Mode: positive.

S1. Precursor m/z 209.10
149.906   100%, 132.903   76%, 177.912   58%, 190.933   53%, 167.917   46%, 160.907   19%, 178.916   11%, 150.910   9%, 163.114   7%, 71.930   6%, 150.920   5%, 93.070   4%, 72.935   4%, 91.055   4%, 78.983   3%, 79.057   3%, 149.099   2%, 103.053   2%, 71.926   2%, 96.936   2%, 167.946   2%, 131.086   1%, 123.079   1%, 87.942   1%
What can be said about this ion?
Reads as inorganic or metal-containing ion. The spectrum may be mixed. RT = 7.1 min

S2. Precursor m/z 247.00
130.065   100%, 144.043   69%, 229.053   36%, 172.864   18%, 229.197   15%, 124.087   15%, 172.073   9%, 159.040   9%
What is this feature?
Reads as inorganic or metal-containing ion. A better scan would help confirm this. RT = 7.1 min

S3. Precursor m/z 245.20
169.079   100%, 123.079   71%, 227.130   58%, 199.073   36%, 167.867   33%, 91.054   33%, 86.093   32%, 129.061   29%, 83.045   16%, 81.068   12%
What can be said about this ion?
Reads as inorganic or metal-containing ion. A better scan would help confirm this. RT = 7.1 min

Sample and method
Species: Mus musculus
MS platform: ABI Sciex 5600 TripleTOF
Sample: genotype: wild type; treatment: none (chow diet); material: serum
Study: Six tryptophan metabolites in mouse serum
